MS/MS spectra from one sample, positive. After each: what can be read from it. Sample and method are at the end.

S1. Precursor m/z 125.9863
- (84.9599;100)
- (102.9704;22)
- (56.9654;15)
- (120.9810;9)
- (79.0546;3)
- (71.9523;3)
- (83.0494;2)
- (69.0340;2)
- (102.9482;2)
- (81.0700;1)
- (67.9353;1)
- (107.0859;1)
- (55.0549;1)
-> Reads as calcium adduct ion (CaC3H4NO2+). Estimated probability 0.65. Elutes at 2.7 min.

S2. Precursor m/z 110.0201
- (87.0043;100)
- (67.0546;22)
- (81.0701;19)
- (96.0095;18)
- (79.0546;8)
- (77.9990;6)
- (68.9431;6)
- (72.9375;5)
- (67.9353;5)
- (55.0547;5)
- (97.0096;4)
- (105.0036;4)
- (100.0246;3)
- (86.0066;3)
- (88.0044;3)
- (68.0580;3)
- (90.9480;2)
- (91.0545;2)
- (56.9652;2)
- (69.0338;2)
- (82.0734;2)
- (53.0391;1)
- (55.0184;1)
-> Reads as magnesium adduct ion (MgC2H4N3O+). A better scan would help confirm this. Estimated probability 0.90. Elutes at 2.7 min.

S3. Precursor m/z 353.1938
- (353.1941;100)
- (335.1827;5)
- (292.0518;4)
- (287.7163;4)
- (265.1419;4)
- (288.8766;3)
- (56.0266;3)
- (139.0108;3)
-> Ion formula probably C17H30NaO6+. Elutes at 2.8 min.

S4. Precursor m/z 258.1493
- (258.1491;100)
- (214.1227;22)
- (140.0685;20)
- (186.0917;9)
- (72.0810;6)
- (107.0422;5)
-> Ion formula probably C16H20NO2+. A better scan would help confirm this. Estimated probability 0.82. Elutes at 2.8 min.
Fragment ions: 72.0810 C4H10N+ (C12H10O2 lost); 186.0917 C12H12NO+ (C4H8O lost); 214.1227 C14H16NO+ (C2H4O lost); 258.1491 C16H20NO2+ precursor

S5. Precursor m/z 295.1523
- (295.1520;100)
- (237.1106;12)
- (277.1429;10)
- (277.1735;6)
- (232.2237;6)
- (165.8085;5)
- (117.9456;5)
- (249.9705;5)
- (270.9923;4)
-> Ion formula probably C14H24NaO5+. A better scan would help confirm this. Elutes at 2.8 min.

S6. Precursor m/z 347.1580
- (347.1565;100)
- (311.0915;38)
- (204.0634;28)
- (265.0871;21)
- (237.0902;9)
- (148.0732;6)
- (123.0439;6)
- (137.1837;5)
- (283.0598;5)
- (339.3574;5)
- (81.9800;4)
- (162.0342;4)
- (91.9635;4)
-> Ion formula probably C16H24N2NaO5+. Another ion of the same compound would help confirm this. Elutes at 2.8 min.

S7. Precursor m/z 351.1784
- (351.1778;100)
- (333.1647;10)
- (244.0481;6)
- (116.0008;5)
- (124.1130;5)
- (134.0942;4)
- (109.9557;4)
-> Ion formula probably C17H28NaO6+. A better scan would help confirm this. Elutes at 2.8 min.

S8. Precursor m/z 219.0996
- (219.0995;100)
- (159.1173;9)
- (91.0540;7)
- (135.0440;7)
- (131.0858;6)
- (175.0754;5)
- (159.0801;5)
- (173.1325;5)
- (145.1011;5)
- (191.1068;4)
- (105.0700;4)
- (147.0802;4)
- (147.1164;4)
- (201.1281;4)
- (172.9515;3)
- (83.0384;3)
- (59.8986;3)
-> Ion formula C11H16NaO3+; adduct and structure open. Another ion of the same compound would help confirm this. Estimated probability 0.94. Elutes at 2.9 min.
Fragment ions: 91.0540 C7H7+ (C4H9NaO3 lost); 105.0700 C8H9+ (C3H7NaO3 lost); 131.0858 C10H11+ (CH5NaO3 lost); 135.0440 C8H7O2+ (C3H9NaO lost); 145.1011 C11H13+ (H3NaO3 lost); 147.0802 C10H11O+ (CH5NaO2 lost); 159.0801 C11H11O+ (H5NaO2 lost); 219.0995 C11H16NaO3+ precursor

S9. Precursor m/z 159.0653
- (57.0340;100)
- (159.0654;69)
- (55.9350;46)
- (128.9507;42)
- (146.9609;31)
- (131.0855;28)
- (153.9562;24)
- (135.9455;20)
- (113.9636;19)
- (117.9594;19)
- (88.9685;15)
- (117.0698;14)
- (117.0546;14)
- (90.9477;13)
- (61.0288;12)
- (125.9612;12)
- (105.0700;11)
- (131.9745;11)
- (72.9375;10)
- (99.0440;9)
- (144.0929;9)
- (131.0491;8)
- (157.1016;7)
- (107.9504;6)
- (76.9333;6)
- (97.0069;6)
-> Ion formula probably C7H11O4+. Possibly formed in the source. Elutes at 2.9 min.

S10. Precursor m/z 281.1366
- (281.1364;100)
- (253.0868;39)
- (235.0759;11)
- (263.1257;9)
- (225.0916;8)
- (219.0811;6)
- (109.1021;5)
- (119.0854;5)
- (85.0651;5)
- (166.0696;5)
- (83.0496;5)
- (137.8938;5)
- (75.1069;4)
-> Ion formula probably C13H22NaO5+. Another ion of the same compound would help confirm this. Elutes at 3.0 min.

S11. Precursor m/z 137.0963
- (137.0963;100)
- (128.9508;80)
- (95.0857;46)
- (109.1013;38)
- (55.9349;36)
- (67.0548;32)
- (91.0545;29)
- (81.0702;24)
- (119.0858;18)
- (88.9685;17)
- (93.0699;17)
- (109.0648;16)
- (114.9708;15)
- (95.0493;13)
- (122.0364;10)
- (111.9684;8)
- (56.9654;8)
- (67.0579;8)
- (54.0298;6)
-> Ion formula C9H13O+; adduct and structure open. Estimated probability 1.00. Elutes at 3.0 min.
Fragment ions: 67.0548 C5H7+ (C4H6O lost); 81.0702 C6H9+ (C3H4O lost); 91.0545 C7H7+ (C2H6O lost); 93.0699 C7H9+ (C2H4O lost); 95.0493 C6H7O+ (C3H6 lost); 95.0857 C7H11+ (C2H2O lost); 109.0648 C7H9O+ (C2H4 lost); 109.1013 C8H13+ (CO lost); 119.0858 C9H11+ (H2O lost); 137.0963 C9H13O+ precursor

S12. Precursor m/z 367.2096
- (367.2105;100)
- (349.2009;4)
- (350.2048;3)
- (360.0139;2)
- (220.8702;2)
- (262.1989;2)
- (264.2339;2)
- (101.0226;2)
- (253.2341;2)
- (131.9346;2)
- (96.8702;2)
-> Ion formula probably C18H32NaO6+. Elutes at 3.0 min.

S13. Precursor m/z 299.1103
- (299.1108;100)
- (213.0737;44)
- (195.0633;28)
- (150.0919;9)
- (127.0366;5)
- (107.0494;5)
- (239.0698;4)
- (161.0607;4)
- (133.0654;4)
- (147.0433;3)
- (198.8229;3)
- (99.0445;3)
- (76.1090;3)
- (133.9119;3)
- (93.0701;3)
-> Tentatively 3R-[3R-(3R-Hydroxybutyryloxy)-butyryloxy)buteric acid, CC(O)CC(=O)OC(C)CC(=O)OC(C)CC(=O)O (C12H20O7, [M+Na]+). Estimated probability 0.68. Elutes at 3.0 min.
Possible structures for C12H20O7 [M+Na]+ (probability): 3R-[3R-(3R-Hydroxybutyryloxy)-butyryloxy)buteric acid, CC(O)CC(=O)OC(C)CC(=O)OC(C)CC(=O)O 0.68; something else 0.32
Fragment ions: 93.0701 C7H9+; 99.0445 C5H7O2+; 107.0494 C7H7O+ (C5H13NaO6 lost); 127.0366 C4H8NaO3+ (C8H12O4 lost); 133.0654 C9H9O+ (C3H11NaO6 lost); 147.0433 C9H7O2+ (C3H13NaO5 lost); 161.0607 C10H9O2+ (C2H11NaO5 lost); 195.0633 C8H12NaO4+ (C4H8O3 lost); 213.0737 C8H14NaO5+ (C4H6O2 lost); 299.1108 C12H20NaO7+ precursor

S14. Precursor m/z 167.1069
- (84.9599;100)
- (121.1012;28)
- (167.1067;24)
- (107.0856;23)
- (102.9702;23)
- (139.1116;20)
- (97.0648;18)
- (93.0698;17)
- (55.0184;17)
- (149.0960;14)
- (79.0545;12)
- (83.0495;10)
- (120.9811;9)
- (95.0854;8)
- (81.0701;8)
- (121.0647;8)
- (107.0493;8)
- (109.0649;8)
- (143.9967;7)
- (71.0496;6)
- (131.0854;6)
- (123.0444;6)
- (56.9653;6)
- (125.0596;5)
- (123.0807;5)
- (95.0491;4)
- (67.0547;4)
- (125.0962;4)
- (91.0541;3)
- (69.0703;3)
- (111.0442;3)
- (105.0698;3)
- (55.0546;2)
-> Ion formula C10H15O2+; adduct and structure open. Estimated probability 0.97. Elutes at 3.0 min.
Possible structures for C10H14O2 [M+H]+ (probability): Camphorquinone, CC12CCC(C(=O)C1=O)C2(C)C 0.38; something else 0.62
Fragment ions: 55.0184 C3H3O+ (C7H12O lost); 71.0496 C4H7O+ (C6H8O lost); 79.0545 C6H7+ (C4H8O2 lost); 81.0701 C6H9+ (C4H6O2 lost); 83.0495 C5H7O+ (C5H8O lost); 93.0698 C7H9+ (C3H6O2 lost); 95.0854 C7H11+ (C3H4O2 lost); 97.0648 C6H9O+ (C4H6O lost); 107.0493 C7H7O+ (C3H8O lost); 107.0856 C8H11+ (C2H4O2 lost); 109.0649 C7H9O+ (C3H6O lost); 121.0647 C8H9O+ (C2H6O lost); 121.1012 C9H13+ (CH2O2 lost); 123.0444 C7H7O2+ (C3H8 lost); 123.0807 C8H11O+ (C2H4O lost); 125.0596 C7H9O2+ (C3H6 lost); 131.0854 C10H11+ (2 H2O lost); 139.1116 C9H15O+ (CO lost); 149.0960 C10H13O+ (H2O lost); 167.1067 C10H15O2+ precursor

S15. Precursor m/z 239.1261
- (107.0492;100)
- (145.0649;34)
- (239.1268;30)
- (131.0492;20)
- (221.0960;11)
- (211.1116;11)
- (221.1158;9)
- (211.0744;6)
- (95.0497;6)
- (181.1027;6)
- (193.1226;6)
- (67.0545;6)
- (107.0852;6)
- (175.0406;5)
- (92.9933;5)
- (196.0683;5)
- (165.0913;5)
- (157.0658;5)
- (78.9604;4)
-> Ion formula probably C11H20NaO4+. A better scan would help confirm this. Estimated probability 0.65. Elutes at 3.1 min.
Fragment ions: 67.0545 C5H7+ (C6H13NaO4 lost); 95.0497 C6H7O+ (C5H13NaO3 lost); 107.0492 C7H7O+ (C4H13NaO3 lost); 107.0852 C8H11+ (C3H9NaO4 lost); 165.0913 C10H13O2+ (CH7NaO2 lost); 221.1158 C11H18NaO3+ (H2O lost); 239.1268 C11H20NaO4+ precursor

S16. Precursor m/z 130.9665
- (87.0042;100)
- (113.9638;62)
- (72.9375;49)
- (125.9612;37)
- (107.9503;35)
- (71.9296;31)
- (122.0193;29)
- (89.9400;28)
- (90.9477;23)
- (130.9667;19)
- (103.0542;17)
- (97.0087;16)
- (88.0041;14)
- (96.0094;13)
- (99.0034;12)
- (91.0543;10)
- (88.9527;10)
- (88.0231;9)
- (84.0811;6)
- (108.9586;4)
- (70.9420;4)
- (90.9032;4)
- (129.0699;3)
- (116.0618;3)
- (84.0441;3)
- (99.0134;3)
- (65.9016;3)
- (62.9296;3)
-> Reads as iron adduct ion (FeC2H5NO2+). Estimated probability 0.97. Elutes at 3.1 min.

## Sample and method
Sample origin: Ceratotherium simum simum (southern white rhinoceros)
Mass spectrometer: Q Exactive
Study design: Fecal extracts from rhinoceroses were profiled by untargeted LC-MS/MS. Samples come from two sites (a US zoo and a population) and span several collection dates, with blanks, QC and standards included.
Sample: sex: male; material: feces; method: C18 reverse phase, positive ESI, Q Exactive; extract: methanol-water (1:1); health: healthy
Data set: SD Zoo - Rhino fecal samples 2019
Keywords: Rhino, fecal
